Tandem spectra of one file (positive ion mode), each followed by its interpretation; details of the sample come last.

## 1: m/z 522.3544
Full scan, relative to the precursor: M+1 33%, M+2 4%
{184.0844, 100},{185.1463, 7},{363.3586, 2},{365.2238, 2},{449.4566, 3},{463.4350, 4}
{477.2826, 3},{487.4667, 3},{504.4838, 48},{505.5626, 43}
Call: Best ion formula, uncertain: C26H53NO7P+. A better scan would help confirm this. Eluted at 5465 s. Collision energy 35.

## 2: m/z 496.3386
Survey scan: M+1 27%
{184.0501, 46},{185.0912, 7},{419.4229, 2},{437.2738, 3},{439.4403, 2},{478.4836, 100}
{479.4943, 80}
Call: Best ion formula, uncertain: C24H51NO7P+. A better scan would help confirm this. Some main peaks are unassigned, so the spectrum may be mixed. Eluted at 5449 s. Collision energy 35.

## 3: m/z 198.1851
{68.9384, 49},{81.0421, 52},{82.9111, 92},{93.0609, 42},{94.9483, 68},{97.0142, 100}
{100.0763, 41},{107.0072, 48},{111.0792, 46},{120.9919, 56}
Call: Best ion formula, uncertain: C12H24NO+. Some main peaks are unassigned, so the spectrum may be mixed. Eluted at 5519 s. Collision energy 35.

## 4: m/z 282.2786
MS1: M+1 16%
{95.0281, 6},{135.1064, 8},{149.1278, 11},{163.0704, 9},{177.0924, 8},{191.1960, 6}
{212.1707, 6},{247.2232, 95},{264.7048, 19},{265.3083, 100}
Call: Best ion formula, uncertain: C18H36NO+. A better scan would help confirm this. Some main peaks are unassigned, so the spectrum may be mixed. Eluted at 5458 s. Collision energy 35.

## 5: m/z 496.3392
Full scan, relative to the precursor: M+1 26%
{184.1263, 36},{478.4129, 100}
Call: Best ion formula, uncertain: C24H51NO7P+. A better scan would help confirm this. Some main peaks are unassigned, so the spectrum may be mixed. Eluted at 5474 s. Collision energy 35.

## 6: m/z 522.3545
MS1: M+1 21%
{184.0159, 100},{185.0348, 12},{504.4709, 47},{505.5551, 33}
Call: Best ion formula, uncertain: C26H53NO7P+. A better scan would help confirm this. Estimated probability 0.71. Eluted at 5428 s. Collision energy 35.

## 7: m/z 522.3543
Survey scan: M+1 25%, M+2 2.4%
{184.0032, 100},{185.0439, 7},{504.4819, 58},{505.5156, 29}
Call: Best ion formula, uncertain: C26H53NO7P+. A better scan would help confirm this. Eluted at 5432 s. Collision energy 35.

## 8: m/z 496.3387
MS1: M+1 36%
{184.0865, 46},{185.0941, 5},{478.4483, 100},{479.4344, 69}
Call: Best ion formula, uncertain: C24H51NO7P+. A better scan would help confirm this. Some main peaks are unassigned, so the spectrum may be mixed. Eluted at 5442 s. Collision energy 35.

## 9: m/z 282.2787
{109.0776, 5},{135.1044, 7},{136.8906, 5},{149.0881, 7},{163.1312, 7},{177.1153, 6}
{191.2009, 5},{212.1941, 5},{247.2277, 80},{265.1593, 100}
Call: Best ion formula, uncertain: C18H36NO+. Some main peaks are unassigned, so the spectrum may be mixed. Eluted at 5456 s. Collision energy 35.

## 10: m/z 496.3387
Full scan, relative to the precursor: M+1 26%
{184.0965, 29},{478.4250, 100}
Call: Best ion formula, uncertain: C24H51NO7P+. A better scan would help confirm this. Some main peaks are unassigned, so the spectrum may be mixed. Eluted at 5437 s. Collision energy 35.

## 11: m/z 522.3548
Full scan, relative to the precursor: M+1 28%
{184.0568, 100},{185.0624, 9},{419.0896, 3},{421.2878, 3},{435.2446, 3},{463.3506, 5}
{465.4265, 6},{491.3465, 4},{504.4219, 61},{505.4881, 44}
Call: Best ion formula, uncertain: C26H53NO7P+. A better scan would help confirm this. Some main peaks are unassigned, so the spectrum may be mixed. Eluted at 5467 s. Collision energy 35.

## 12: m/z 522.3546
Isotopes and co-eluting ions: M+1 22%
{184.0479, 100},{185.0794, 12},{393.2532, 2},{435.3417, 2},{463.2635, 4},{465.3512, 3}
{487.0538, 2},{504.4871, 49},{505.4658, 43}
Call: Best ion formula, uncertain: C26H53NO7P+. A better scan would help confirm this. Eluted at 5463 s. Collision energy 35.

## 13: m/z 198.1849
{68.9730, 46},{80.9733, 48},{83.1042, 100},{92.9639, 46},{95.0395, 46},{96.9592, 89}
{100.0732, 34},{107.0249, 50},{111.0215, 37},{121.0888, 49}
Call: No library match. No formula scored well. Eluted at 5521 s. Collision energy 35.

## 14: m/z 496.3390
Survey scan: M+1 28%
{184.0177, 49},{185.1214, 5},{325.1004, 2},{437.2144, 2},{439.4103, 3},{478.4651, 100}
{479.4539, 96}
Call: Best ion formula, uncertain: C24H51NO7P+. A better scan would help confirm this. Some main peaks are unassigned, so the spectrum may be mixed. Eluted at 5446 s. Collision energy 35.

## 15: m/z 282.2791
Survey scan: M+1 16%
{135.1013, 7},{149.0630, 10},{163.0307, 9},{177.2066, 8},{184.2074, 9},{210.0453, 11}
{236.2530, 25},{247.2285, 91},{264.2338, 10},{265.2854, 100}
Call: Best ion formula, uncertain: C18H36NO+. Some main peaks are unassigned, so the spectrum may be mixed. Eluted at 5421 s. Collision energy 35.

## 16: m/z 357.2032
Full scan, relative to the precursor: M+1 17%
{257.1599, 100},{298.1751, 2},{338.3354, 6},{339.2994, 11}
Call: Best ion formula, uncertain: C20H30NaO4+. Another ion of the same compound would help confirm this. Some main peaks are unassigned, so the spectrum may be mixed. Eluted at 5424 s. Collision energy 35.

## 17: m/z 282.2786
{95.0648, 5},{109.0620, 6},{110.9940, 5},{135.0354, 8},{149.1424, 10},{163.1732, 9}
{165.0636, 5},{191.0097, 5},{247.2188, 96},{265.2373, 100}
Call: The ion is C18H36NO+. A better scan would help confirm this. Some main peaks are unassigned, so the spectrum may be mixed. Eluted at 5500 s. Collision energy 35.

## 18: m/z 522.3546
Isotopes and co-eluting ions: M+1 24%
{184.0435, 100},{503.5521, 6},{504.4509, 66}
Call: Best ion formula, uncertain: C26H53NO7P+. Likely class: Glycerophospholipids. Estimated probability 0.64. Eluted at 5460 s. Collision energy 35.

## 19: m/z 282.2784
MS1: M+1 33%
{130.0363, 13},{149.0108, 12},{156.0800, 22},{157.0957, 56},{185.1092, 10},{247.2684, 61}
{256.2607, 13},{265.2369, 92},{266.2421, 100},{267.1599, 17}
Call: Best ion formula, uncertain: C18H36NO+. Some main peaks are unassigned, so the spectrum may be mixed. Eluted at 5523 s. Collision energy 35.

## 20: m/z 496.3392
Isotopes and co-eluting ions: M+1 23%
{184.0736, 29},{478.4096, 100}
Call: Best ion formula, uncertain: C24H51NO7P+. Some main peaks are unassigned, so the spectrum may be mixed. Eluted at 5472 s. Collision energy 35.

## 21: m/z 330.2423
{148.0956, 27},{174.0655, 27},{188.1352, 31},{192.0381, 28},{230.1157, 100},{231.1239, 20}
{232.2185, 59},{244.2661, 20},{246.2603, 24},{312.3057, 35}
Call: Best ion formula, uncertain: C21H32NO2+. A better scan would help confirm this. Some main peaks are unassigned, so the spectrum may be mixed. Eluted at 5532 s. Collision energy 35.

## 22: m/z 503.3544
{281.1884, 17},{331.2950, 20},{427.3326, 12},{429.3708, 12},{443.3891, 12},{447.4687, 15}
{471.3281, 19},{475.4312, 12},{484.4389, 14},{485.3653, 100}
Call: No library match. No formula scored well. The spectrum may be mixed. Eluted at 5494 s. Collision energy 35.

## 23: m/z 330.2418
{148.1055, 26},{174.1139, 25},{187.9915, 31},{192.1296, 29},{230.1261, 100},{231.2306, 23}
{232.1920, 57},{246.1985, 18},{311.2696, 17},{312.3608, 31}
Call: Best ion formula, uncertain: C21H32NO2+. A better scan would help confirm this. Some main peaks are unassigned, so the spectrum may be mixed. Eluted at 5530 s. Collision energy 35.

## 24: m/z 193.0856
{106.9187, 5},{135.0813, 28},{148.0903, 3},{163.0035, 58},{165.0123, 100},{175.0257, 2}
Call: Best ion formula, uncertain: C11H13O3+. The call may need more than this one scan. Some main peaks are unassigned, so the spectrum may be mixed. Eluted at 5459 s. Collision energy 35.

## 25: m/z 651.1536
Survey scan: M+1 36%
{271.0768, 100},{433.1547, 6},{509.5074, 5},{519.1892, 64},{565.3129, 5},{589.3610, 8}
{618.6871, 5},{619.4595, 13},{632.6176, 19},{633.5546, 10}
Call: Best ion formula, uncertain: C27H32NaO17+. A better scan would help confirm this. Eluted at 5484 s. Collision energy 35.

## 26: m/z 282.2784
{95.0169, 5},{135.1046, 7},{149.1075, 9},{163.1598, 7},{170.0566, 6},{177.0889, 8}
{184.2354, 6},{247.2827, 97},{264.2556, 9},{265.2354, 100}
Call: Best ion formula, uncertain: C18H36NO+. A better scan would help confirm this. Some main peaks are unassigned, so the spectrum may be mixed. Eluted at 5501 s. Collision energy 35.

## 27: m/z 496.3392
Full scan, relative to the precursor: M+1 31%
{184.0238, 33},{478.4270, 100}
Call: Best ion formula, uncertain: C24H51NO7P+. A better scan would help confirm this. Some main peaks are unassigned, so the spectrum may be mixed. Eluted at 5439 s. Collision energy 35.

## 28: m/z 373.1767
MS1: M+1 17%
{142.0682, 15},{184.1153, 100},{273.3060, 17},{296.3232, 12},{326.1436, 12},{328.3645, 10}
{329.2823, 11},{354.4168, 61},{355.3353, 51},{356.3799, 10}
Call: Best ion formula, uncertain: C20H30KO4+. Another ion of the same compound would help confirm this. Some main peaks are unassigned, so the spectrum may be mixed. Eluted at 5430 s. Collision energy 35.

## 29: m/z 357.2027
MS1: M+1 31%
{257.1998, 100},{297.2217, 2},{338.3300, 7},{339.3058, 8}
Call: Best ion formula, uncertain: C20H30NaO4+. Another ion of the same compound would help confirm this. Some main peaks are unassigned, so the spectrum may be mixed. Eluted at 5423 s. Collision energy 35.

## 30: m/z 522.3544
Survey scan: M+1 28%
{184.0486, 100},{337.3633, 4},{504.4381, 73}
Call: Best ion formula, uncertain: C26H53NO7P+. A better scan would help confirm this. Estimated probability 0.86. Eluted at 5458 s. Collision energy 35.

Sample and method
Listed for the study as a whole: Petroselinum crispum, blank sample
Instrument: LTQ-FT (Thermo Fisher Scientific)
Sample metadata: tissue: root; organism: Petroselinum crispum; cultivar: Paramount; treatment: cultivation shelf grown
Title: LC-MS analysis of parsley
Repository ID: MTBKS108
